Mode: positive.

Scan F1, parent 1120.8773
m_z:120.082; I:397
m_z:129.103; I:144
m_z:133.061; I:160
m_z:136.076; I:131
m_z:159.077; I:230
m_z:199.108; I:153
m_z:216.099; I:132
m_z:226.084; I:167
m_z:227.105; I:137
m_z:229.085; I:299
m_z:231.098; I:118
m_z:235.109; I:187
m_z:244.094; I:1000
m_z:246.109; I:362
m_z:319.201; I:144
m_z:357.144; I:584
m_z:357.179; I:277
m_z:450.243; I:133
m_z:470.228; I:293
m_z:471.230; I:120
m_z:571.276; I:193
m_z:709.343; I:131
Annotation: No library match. Formula: undetermined. Elutes at 6.9 min.

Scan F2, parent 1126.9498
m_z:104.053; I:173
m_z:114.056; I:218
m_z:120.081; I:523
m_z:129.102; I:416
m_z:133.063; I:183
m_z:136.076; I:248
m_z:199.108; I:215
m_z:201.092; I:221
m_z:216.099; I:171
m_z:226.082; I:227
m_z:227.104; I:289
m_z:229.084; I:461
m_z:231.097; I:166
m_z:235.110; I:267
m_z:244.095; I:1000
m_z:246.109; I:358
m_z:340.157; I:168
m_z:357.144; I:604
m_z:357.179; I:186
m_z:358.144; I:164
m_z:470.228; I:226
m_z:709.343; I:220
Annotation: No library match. Formula: undetermined. Low-mass fragments fit 114.056 C5H8NO2+. Elutes at 7.0 min.

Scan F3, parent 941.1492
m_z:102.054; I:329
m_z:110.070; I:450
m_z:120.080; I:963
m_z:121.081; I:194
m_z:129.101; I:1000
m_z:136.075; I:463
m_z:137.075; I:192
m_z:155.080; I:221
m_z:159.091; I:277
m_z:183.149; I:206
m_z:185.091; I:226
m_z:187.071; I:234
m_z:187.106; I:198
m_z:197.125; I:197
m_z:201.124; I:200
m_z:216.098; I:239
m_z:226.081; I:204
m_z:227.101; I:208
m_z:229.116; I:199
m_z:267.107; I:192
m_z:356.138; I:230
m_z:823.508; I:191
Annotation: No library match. Formula: undetermined. Low-mass fragments fit 102.054 C4H8NO2+. Elutes at 7.1 min.

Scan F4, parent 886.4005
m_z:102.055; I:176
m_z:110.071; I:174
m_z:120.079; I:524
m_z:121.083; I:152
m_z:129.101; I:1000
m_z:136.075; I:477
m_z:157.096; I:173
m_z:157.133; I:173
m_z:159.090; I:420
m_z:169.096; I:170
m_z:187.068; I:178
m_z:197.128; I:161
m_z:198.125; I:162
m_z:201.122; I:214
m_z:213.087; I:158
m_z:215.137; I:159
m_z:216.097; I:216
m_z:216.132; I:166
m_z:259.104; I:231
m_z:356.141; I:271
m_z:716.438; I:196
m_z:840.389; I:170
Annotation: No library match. Formula: undetermined. Neutral losses: CH2O2 to 840.389. Low-mass fragments fit 102.055 C4H8NO2+. Elutes at 7.6 min.

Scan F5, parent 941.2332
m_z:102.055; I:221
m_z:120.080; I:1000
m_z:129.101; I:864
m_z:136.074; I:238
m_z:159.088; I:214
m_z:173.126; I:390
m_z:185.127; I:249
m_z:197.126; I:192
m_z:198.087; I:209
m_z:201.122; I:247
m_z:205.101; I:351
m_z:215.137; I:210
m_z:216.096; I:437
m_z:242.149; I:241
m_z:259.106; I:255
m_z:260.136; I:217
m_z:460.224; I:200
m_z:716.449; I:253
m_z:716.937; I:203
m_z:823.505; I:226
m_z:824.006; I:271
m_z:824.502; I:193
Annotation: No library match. Formula: undetermined. Low-mass fragments fit 102.055 C4H8NO2+. Elutes at 7.7 min.

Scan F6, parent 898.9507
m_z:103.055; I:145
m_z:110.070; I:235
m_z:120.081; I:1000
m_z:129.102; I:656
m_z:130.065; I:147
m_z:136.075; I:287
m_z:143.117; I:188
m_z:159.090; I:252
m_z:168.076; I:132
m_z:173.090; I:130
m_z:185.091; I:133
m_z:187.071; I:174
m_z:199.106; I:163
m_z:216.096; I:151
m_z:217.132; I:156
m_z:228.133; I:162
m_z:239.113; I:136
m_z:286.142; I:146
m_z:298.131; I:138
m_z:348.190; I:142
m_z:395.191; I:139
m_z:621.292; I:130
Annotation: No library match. Formula: undetermined. Low-mass fragments fit 130.065 C9H8N+. Elutes at 7.7 min.

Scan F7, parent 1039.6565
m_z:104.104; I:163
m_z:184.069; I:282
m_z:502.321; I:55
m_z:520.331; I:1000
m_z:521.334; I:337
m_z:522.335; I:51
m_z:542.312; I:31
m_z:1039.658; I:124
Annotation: Tentative composition C52H101N2O14P2+. Another ion of the same compound would help confirm this. Much of the strong signal is not assigned to this ion. Elutes at 8.5 min.

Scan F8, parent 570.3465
m_z:104.105; I:300; assignment:C5H14NO+
m_z:105.109; I:36
m_z:124.997; I:43
m_z:146.977; I:129
m_z:166.058; I:45
m_z:184.070; I:1000
m_z:185.072; I:58
m_z:189.126; I:32
m_z:258.106; I:58; assignment:C8H21NO6P+
m_z:313.269; I:59; assignment:C19H37O3+
m_z:387.282; I:39
m_z:447.724; I:35
m_z:509.256; I:230
m_z:510.263; I:109
m_z:511.261; I:34
m_z:516.307; I:51; assignment:C26H47NO7P+
m_z:552.334; I:76
m_z:568.325; I:121
m_z:570.352; I:192; assignment:C30H53NO7P+ (precursor)
Annotation: Probably LPC 22:5, C30H52NO7P, as [M+H]+. Elutes at 8.8 min.

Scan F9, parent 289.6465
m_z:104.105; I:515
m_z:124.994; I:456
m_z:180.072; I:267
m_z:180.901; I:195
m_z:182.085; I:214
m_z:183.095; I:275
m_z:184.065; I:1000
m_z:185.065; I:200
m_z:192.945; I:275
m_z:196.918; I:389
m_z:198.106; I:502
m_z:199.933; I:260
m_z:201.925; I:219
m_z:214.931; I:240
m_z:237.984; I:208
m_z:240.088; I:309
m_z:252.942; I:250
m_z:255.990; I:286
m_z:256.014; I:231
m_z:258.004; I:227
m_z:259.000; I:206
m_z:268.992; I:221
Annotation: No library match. Formula: undetermined. Elutes at 9.0 min.

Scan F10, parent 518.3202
m_z:104.107; I:160; assignment:C5H14NO+
m_z:124.999; I:64; assignment:C2H6O4P+
m_z:184.072; I:1000; assignment:C5H15NO4P+
m_z:258.111; I:34
m_z:339.287; I:61; assignment:C21H39O3+
m_z:459.249; I:41; assignment:C23H40O7P+
m_z:504.341; I:57
Annotation: Ion C26H49NO7P+, likely [M+H]+ of C26H48NO7P; structure open. Likely class: Glycerophospholipids. Elutes at 9.0 min.

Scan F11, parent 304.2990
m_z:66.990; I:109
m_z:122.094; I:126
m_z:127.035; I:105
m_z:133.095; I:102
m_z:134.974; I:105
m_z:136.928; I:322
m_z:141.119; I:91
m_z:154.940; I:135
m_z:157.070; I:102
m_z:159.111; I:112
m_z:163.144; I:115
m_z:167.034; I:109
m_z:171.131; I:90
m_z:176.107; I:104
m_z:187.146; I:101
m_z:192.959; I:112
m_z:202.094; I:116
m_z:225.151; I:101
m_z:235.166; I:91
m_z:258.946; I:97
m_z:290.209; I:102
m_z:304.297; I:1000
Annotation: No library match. Formula: undetermined. Elutes at 9.8 min.

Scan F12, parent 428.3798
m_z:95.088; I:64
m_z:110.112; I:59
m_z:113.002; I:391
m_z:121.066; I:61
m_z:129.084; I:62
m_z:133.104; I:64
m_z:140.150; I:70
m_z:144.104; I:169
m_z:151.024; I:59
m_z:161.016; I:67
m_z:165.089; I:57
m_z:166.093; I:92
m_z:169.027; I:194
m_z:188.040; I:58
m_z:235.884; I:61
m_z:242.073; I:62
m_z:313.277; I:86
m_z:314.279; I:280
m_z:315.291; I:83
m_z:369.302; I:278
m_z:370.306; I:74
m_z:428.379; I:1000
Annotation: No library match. Formula: undetermined. Neutral losses: C3H9N to 369.302. Elutes at 9.9 min.

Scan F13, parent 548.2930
m_z:104.104; I:215
m_z:120.965; I:236
m_z:124.997; I:199
m_z:131.081; I:134
m_z:173.021; I:250
m_z:184.072; I:1000
m_z:188.028; I:156
m_z:208.001; I:313
m_z:227.952; I:187
m_z:269.143; I:134
m_z:341.305; I:230; assignment:C21H41O3+
m_z:343.206; I:132
m_z:364.305; I:134
m_z:365.305; I:258; assignment:C23H41O3+
m_z:367.320; I:165
m_z:407.188; I:201
m_z:431.192; I:136
m_z:443.246; I:207
m_z:461.266; I:626
m_z:463.212; I:272
m_z:532.387; I:134
m_z:548.295; I:219; assignment:C24H48NNaO9P+ (precursor)
Annotation: Tentative composition C24H48NNaO9P+. Elutes at 10.0 min.

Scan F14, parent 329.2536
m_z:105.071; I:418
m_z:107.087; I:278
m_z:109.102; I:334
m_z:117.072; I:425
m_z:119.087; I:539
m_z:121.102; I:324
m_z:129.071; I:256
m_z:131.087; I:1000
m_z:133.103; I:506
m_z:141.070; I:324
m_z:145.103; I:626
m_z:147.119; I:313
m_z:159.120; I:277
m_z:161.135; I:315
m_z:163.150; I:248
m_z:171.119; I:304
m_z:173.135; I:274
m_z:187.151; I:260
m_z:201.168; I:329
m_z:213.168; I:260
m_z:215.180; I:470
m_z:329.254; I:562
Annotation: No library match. Formula: undetermined. Elutes at 10.8 min.

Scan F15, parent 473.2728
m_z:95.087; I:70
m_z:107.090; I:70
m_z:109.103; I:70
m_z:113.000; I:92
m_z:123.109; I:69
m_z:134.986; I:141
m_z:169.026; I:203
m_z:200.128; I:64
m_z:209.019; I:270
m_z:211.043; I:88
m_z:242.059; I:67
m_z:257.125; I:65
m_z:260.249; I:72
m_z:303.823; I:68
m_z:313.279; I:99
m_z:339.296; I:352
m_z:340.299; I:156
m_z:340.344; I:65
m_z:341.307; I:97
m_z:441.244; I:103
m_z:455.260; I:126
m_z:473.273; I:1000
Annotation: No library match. Formula: undetermined. Neutral losses: H2O to 455.260, CH4O to 441.244. Elutes at 10.8 min.

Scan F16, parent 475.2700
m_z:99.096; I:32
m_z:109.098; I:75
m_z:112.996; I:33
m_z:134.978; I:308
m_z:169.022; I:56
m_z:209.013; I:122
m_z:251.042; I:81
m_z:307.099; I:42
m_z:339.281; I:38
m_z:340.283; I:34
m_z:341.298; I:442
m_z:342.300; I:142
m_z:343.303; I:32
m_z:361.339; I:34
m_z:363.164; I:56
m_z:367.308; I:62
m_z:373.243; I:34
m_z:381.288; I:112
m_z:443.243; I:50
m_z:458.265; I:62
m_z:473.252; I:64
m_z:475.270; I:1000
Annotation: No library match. Formula: undetermined. Neutral losses: CH4O to 443.243. Low-mass fragments fit 169.022 C6H5N2O4+. Elutes at 11.6 min.

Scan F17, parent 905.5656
m_z:150.076; I:125
m_z:157.907; I:118
m_z:169.021; I:1000
m_z:187.032; I:295
m_z:195.108; I:109
m_z:217.065; I:128; assignment:C16H9O+
m_z:271.140; I:111; assignment:C10H23O8+
m_z:296.186; I:140
m_z:337.145; I:109; assignment:C14H25O9+
m_z:339.275; I:325
m_z:341.296; I:500
m_z:342.032; I:108
m_z:342.302; I:310
m_z:343.305; I:123
m_z:409.192; I:158
m_z:435.270; I:300
m_z:443.243; I:123
m_z:475.268; I:170
m_z:497.258; I:155
m_z:498.249; I:140
m_z:544.423; I:109
m_z:556.835; I:130
Annotation: Tentative composition C47H86O14P+. Another ion of the same compound would help confirm this. Elutes at 11.9 min.

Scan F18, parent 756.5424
m_z:129.100; I:55
m_z:143.139; I:50
m_z:146.979; I:443
m_z:169.027; I:51
m_z:184.071; I:1000; assignment:C5H15NO4P+
m_z:246.120; I:49
m_z:279.083; I:57
m_z:315.164; I:55
m_z:338.268; I:46; assignment:C20H36NO3+
m_z:342.294; I:54; assignment:C20H40NO3+
m_z:401.286; I:64
m_z:476.485; I:49
m_z:497.252; I:63
m_z:499.245; I:48
m_z:551.498; I:203; assignment:C35H67O4+
m_z:552.504; I:68
m_z:573.473; I:111
m_z:574.495; I:69
m_z:697.473; I:79; assignment:C39H70O8P+
m_z:698.469; I:105; assignment:C38H69NO8P+
m_z:699.489; I:55; assignment:C39H72O8P+
m_z:756.545; I:283; assignment:C42H79NO8P+ (precursor)
Annotation: A weak lead: PC 34:3, C42H78NO8P, [M+H]+. This scan alone may not settle the call. Elutes at 12.1 min.

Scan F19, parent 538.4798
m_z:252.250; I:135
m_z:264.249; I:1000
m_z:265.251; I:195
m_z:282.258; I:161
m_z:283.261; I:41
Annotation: Tentative composition C33H64NO4+. Much of the strong signal is not assigned to this ion. Elutes at 13.8 min.

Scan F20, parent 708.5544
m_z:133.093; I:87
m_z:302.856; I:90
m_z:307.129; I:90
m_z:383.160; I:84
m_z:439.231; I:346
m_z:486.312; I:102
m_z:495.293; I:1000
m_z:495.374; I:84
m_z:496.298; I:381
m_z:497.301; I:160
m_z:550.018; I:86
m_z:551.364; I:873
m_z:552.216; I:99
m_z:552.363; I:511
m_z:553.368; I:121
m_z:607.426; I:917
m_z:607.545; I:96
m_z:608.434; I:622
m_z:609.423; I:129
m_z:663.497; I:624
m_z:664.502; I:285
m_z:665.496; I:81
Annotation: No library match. Ranked ion formulas (unconfirmed): C45H74NO5+ 0.43. Neutral losses: C2H7N to 663.497. Elutes at 14.7 min.

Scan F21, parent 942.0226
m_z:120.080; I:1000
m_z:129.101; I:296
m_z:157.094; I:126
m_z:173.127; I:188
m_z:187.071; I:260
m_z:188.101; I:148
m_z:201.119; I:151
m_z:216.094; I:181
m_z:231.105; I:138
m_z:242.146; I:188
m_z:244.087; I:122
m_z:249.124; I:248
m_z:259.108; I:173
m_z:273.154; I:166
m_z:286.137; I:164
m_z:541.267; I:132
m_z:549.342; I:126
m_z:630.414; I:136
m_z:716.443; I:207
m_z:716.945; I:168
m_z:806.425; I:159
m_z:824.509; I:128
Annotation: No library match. Formula: undetermined. Elutes at 16.6 min.

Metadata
Species: Homo sapiens
MS platform: maXis
Method: aqueous extract, maXis
Material: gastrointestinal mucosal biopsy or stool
Data set: Human dataset
Keywords: Human, Gastrointestinal tract
